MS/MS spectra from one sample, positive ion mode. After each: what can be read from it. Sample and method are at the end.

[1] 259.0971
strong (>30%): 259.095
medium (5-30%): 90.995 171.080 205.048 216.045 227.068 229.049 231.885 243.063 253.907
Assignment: Tentative composition C15H15O4+. Observed at 11.8 min.

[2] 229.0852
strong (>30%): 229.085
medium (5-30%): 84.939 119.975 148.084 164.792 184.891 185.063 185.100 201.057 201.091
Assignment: Ion formula C14H13O3+; adduct and structure open. This scan alone may not settle the call. Observed at 11.8 min.

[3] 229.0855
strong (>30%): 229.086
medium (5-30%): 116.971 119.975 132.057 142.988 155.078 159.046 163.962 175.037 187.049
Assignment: Ion formula C14H13O3+; adduct and structure open. This scan alone may not settle the call. Observed at 11.9 min.

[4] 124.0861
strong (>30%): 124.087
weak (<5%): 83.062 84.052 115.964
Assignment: Ion formula C6H10N3+; adduct and structure open. This scan alone may not settle the call. Observed at 11.9 min.

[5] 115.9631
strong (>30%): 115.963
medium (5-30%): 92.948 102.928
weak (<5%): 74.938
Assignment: Likely inorganic or metal-containing ion. This scan alone may not settle the call. Observed at 11.9 min.

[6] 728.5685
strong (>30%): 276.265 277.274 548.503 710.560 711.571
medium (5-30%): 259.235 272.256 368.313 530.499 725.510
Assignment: Ion formula C41H78NO9+; adduct and structure open. Observed at 12.0 min.

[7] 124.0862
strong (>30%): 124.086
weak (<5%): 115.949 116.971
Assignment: Ion formula C6H10N3+; adduct and structure open. This scan alone may not settle the call. Observed at 12.0 min.

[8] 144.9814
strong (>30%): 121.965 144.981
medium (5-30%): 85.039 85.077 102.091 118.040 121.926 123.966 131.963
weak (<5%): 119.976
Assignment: Likely inorganic or metal-containing ion. Observed at 12.1 min.

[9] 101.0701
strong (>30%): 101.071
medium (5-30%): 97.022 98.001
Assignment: Ion formula C4H9N2O+; adduct and structure open. This scan alone may not settle the call. Observed at 12.3 min.

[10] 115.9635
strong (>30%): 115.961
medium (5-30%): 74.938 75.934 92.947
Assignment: Likely inorganic or metal-containing ion. Observed at 12.3 min.

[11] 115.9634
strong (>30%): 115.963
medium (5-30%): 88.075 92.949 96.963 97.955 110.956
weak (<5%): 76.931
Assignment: Likely inorganic or metal-containing ion. This scan alone may not settle the call. Observed at 12.4 min.

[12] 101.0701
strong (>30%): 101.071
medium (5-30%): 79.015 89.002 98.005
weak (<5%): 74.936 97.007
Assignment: Tentative composition C4H9N2O+. This scan alone may not settle the call. Observed at 12.4 min.

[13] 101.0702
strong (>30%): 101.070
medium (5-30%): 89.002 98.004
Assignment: Tentative composition C4H9N2O+. This scan alone may not settle the call. Observed at 12.4 min.

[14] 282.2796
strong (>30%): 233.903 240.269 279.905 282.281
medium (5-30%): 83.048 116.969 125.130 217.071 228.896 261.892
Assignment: Tentative composition C18H36NO+. Much of the strong signal is not assigned to this ion. Observed at 12.5 min.

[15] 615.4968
strong (>30%): 337.274 [C21H37O3+] 615.497 [precursor]
medium (5-30%): 133.099 135.118 147.117 [C11H15+] 261.222 [C18H29O+] 335.258 [C21H35O3+] 597.488 [C39H65O4+] 598.495 613.346
Assignment: Likely formula C39H66O5 ([M+H]+, ion C39H67O5+). Likely class: Glycerolipids. Observed at 12.5 min.

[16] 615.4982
strong (>30%): 615.499 [precursor]
medium (5-30%): 109.097 173.128 261.223 [C18H29O+] 335.259 [C21H35O3+] 337.274 [C21H37O3+] 597.482 [C39H65O4+] 598.497
weak (<5%): 333.248 336.261
Assignment: Likely formula C39H66O5 ([M+H]+, ion C39H67O5+). Observed at 12.5 min.

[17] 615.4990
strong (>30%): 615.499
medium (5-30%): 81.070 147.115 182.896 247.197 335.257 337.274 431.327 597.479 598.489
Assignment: Tentative composition C39H67O5+. Observed at 12.6 min.

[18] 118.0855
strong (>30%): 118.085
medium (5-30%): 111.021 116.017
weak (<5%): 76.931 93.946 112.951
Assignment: Tentative composition C5H12NO2+. Observed at 12.6 min.

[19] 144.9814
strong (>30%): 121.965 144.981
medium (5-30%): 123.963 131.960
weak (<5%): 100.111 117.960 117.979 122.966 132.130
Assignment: Likely inorganic or metal-containing ion. Observed at 12.7 min.

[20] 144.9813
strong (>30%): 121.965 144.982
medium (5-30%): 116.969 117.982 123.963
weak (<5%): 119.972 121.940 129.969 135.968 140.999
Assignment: Likely inorganic or metal-containing ion. Observed at 12.7 min.

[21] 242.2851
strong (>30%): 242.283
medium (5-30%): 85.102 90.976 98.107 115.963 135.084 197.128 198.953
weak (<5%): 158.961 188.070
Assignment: Tentative composition C16H36N+. This scan alone may not settle the call. Observed at 12.7 min.

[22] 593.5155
strong (>30%): 313.273 [C19H37O3+] 337.276 [C21H37O3+] 575.505 [C37H67O4+]
medium (5-30%): 239.232 258.887 314.273 385.747 516.262 576.494 591.561
Assignment: Likely formula C37H68O5 ([M+H]+, ion C37H69O5+). Likely class: Glycerolipids. Observed at 12.7 min.

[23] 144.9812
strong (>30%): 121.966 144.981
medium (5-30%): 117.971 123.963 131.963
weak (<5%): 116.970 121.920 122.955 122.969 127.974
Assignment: Likely inorganic or metal-containing ion. Observed at 12.7 min.

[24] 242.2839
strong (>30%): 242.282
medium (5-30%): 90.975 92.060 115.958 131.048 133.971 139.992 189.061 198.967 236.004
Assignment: Tentative composition C16H36N+. Observed at 12.7 min.

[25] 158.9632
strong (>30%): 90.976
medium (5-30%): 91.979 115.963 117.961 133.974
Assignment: Likely inorganic or metal-containing ion. Observed at 12.8 min.

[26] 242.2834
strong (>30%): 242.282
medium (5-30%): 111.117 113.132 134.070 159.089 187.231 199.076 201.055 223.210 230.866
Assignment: Tentative composition C16H36N+. Observed at 12.9 min.

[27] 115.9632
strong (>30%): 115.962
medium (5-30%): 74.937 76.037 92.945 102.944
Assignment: Likely inorganic or metal-containing ion. This scan alone may not settle the call. Observed at 12.9 min.

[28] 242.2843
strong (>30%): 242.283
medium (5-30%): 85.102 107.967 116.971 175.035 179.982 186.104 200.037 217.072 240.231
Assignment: Tentative composition C16H36N+. Observed at 12.9 min.

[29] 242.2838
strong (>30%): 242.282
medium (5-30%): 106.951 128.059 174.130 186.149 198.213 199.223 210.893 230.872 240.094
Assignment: Tentative composition C16H36N+. Observed at 12.9 min.

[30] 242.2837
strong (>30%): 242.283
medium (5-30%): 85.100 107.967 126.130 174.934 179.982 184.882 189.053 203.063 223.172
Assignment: Tentative composition C16H36N+. Observed at 12.9 min.

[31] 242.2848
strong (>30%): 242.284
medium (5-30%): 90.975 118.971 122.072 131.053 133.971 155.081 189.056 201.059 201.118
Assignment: Tentative composition C16H36N+. Observed at 13.0 min.

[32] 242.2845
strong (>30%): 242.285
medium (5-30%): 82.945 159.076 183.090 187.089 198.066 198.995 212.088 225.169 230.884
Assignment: Tentative composition C16H36N+. Observed at 13.0 min.

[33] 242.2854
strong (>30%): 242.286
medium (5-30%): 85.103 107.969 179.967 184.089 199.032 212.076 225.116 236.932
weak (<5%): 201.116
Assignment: Tentative composition C16H36N+. This scan alone may not settle the call. Observed at 13.1 min.

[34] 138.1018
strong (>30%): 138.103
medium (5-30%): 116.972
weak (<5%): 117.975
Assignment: Ion formula C7H12N3+; adduct and structure open. This scan alone may not settle the call. Observed at 13.1 min.

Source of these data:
Sample origin: Citrus sinensis
MS platform: maXis 4G
Preparation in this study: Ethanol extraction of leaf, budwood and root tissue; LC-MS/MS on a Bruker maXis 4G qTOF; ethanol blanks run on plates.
Extract: ethanol
Health: Sick
Strain: Valencia scion
Material: Budwood
Disease rating: 5
Genotype: rootstock Swingle
Setting: orchard grove
Data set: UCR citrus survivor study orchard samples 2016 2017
